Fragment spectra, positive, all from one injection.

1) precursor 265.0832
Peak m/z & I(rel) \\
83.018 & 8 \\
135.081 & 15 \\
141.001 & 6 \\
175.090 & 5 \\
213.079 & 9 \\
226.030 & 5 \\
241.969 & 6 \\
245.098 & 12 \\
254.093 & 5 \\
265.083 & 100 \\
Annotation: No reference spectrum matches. No formula scored well. Retention 365 s.

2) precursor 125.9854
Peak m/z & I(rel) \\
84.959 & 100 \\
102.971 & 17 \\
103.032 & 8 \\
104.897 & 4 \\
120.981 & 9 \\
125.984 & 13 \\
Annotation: Likely calcium adduct ion: CaC3H4NO2+. (p = 0.65). Retention 373 s.

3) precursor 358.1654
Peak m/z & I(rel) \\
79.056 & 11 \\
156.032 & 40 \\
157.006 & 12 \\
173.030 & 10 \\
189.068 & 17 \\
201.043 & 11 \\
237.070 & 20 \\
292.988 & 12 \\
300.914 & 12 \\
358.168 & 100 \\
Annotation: Ion formula probably C20H24NO5+. A better scan would help confirm this. Retention 375 s.

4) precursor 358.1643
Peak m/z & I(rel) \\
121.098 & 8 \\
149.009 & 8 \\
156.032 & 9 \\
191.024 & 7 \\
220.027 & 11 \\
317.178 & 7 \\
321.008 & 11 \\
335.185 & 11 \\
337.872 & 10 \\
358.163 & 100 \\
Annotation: Ion formula probably C20H24NO5+. A better scan would help confirm this. Retention 383 s.

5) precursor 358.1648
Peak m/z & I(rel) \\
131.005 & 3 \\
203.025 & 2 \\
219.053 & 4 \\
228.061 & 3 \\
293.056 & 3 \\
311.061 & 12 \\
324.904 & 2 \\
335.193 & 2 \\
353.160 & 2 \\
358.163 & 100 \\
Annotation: Ion formula probably C20H24NO5+. A better scan would help confirm this. Retention 384 s.

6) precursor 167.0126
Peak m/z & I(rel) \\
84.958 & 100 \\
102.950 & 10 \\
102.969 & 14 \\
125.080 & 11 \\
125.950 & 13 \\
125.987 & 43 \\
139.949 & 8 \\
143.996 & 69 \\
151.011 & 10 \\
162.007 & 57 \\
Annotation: Likely inorganic or metal-containing ion. (p = 0.80). Retention 385 s.

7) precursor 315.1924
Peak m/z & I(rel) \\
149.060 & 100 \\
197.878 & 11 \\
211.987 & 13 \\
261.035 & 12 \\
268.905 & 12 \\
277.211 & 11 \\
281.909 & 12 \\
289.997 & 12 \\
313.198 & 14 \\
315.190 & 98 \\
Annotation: Ion formula probably C18H28NaO3+. Another ion of the same compound would help confirm this. Retention 389 s.

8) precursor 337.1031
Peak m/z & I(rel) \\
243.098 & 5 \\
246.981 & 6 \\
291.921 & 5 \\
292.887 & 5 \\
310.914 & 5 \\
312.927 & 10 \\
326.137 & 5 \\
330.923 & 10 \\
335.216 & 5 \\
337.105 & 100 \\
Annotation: Ion formula probably C18H18NaO5+. A better scan would help confirm this. Retention 391 s.

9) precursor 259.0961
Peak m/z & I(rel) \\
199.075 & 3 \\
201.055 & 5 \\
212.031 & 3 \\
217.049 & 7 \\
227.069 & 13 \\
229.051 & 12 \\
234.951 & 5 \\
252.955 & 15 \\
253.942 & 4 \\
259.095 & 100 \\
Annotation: Ion formula probably C15H15O4+. Retention 395 s.

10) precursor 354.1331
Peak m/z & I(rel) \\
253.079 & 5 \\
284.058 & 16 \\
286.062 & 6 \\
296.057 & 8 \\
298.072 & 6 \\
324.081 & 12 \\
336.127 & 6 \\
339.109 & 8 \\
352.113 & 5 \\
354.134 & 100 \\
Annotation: Ion formula probably C20H20NO5+. Retention 395 s.

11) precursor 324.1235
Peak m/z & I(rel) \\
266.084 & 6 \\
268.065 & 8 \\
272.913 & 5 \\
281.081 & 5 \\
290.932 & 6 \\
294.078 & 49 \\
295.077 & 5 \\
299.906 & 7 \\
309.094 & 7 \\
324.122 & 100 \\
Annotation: Ion formula probably C19H18NO4+. Retention 396 s.

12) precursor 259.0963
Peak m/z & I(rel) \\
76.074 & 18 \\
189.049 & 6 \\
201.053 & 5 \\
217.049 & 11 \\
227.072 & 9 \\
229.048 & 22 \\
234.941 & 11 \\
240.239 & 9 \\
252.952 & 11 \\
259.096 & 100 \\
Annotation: Ion formula probably C15H15O4+. Retention 397 s.

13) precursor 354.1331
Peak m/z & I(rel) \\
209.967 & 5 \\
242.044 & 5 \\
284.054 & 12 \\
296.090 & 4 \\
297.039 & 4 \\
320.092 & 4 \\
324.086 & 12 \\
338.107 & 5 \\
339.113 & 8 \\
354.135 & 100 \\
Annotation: Ion formula probably C20H20NO5+. Retention 397 s.

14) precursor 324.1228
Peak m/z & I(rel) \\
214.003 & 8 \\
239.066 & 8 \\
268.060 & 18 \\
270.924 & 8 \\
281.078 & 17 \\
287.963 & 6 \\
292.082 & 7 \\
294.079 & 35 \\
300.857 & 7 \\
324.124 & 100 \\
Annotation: Ion formula probably C19H18NO4+. Retention 400 s.

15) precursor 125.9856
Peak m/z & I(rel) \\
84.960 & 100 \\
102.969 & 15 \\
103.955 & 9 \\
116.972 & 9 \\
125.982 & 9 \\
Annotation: Likely calcium adduct ion: CaC3H4NO2+. (p = 0.61). Retention 405 s.

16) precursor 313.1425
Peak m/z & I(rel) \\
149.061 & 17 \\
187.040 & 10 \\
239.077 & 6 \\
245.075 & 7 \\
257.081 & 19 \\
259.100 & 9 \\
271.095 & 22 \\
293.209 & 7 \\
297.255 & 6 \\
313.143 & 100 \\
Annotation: Ion C19H21O4+, likely [M+H]+ of C19H20O4; structure open. Retention 407 s.

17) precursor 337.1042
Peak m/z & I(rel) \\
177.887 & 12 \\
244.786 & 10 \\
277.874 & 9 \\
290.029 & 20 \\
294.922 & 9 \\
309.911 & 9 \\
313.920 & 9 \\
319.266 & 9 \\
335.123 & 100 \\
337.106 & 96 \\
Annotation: Ion formula probably C20H17O5+. A better scan would help confirm this. Retention 407 s.

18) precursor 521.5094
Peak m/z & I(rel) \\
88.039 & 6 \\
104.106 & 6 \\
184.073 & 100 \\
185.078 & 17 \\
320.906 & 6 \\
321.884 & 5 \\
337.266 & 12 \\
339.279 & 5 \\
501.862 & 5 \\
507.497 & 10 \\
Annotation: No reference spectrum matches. No formula scored well. Small ions: 104.106 C5H14NO+, 88.039 C3H6NO2+. Retention 410 s.

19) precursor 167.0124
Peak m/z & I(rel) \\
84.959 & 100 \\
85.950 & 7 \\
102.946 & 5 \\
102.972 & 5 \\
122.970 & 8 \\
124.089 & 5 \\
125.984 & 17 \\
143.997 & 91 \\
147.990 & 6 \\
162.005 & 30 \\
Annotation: Likely inorganic or metal-containing ion. (p = 0.80). Retention 416 s.

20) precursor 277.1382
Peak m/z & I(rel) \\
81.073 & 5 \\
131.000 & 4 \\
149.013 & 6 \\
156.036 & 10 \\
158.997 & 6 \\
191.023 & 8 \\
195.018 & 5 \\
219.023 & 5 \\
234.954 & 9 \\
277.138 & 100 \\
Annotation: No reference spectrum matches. No formula scored well. Retention 420 s.

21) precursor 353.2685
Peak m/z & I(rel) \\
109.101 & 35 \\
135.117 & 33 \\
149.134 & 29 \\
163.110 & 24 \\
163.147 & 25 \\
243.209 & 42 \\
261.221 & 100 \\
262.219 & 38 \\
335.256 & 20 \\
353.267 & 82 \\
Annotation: A weak lead: MG 18:3, C21H36O4, [M+H]+. (p = 0.58). Retention 420 s.
Peaks: 353.267 C21H37O4+ (precursor); 335.256 C21H35O3+ (loss of H2O); 261.221 C18H29O+ (loss of C3H8O3); 243.209 C18H27+ (loss of C3H10O4); 163.147 C12H19+ (loss of C9H18O4); 163.110 C11H15O+ (loss of C10H22O3); 135.117 C10H15+; 109.101 C8H13+

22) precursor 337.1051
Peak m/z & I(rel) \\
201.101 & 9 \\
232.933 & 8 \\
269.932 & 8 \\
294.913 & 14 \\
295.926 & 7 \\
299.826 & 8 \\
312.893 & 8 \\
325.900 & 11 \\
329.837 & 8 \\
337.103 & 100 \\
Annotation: Ion formula probably C18H18NaO5+. Another ion of the same compound would help confirm this. Retention 424 s.

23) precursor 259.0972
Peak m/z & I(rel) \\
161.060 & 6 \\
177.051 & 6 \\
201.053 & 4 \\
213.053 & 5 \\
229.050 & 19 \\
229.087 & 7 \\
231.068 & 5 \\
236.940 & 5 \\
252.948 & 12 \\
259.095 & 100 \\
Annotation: Ion formula probably C15H15O4+. Retention 428 s.

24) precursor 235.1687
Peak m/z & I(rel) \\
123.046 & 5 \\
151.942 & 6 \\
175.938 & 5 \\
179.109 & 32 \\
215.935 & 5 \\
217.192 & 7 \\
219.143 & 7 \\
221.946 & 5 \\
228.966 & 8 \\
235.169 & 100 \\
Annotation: Ion C15H23O2+, likely [M+H]+ of C15H22O2; structure open. Retention 428 s.

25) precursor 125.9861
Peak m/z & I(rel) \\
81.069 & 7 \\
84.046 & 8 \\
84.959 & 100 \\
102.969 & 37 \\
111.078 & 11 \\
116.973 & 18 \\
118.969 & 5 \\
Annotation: Likely calcium adduct ion: CaC3H4NO2+. (p = 0.65). Retention 436 s.

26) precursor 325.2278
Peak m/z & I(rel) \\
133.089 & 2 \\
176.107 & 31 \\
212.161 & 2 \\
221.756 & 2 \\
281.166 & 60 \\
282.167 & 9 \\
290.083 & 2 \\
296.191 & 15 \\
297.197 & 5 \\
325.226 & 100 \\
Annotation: Ion formula probably C21H29N2O+. A better scan would help confirm this. (p = 0.82). Retention 437 s.
Peaks: 325.226 C21H29N2O+ (precursor); 297.197 C19H25N2O+ (loss of C2H4); 281.166 C18H21N2O+ (loss of C3H8); 176.107 C11H14NO+ (loss of C10H15N)

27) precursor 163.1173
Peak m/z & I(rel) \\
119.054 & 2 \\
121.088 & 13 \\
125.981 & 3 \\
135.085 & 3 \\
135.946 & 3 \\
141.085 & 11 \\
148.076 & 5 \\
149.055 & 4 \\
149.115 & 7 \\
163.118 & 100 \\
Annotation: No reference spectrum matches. No formula scored well. Mass differences fit C2H4 to 135.085. Retention 438 s.

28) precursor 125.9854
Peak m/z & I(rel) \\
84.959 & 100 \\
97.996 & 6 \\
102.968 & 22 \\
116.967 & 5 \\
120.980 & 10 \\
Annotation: Likely calcium adduct ion: CaC3H4NO2+. (p = 0.89). Retention 438 s.

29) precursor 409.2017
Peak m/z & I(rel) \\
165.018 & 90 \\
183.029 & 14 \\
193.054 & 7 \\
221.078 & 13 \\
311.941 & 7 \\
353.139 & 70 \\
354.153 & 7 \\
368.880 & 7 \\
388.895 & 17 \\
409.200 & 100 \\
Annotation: Ion C25H29O5+, likely [M+H]+ of C25H28O5; structure open. Class: Flavonoids. (p = 0.88). Retention 447 s.
Peaks: 409.200 C25H29O5+ (precursor); 353.139 C21H21O5+ (loss of C4H8); 183.029 C8H7O5+; 165.018 C8H5O4+
Chance of each structure for C25H28O5 [M+H]+: Euchrestaflavanone A, CC(C)=CCc1cc(C2CC(=O)c3c(O)cc(O)c(CC=C(C)C)c3O2)ccc1O 0.07; Sophoraflavanone a, CC(C)=CCCC(C)=CCc1c(O)cc(O)c2c1OC(c1ccc(O)cc1)CC2=O 0.05; something else 0.88

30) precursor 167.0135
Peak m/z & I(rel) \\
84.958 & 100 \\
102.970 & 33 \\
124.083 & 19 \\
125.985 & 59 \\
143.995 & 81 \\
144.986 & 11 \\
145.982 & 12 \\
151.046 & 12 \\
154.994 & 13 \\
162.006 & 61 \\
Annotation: Likely manganese adduct ion: MnC6H10NO+. (p = 0.63). Retention 450 s.

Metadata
Source: Citrus sinensis
MS platform: maXis 4G
Study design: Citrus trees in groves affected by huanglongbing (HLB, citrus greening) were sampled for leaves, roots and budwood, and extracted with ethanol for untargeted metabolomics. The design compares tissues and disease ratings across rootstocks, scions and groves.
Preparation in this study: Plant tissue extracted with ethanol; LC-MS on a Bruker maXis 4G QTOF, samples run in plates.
This injection: material: Budwood; strain: Hamlin
Study: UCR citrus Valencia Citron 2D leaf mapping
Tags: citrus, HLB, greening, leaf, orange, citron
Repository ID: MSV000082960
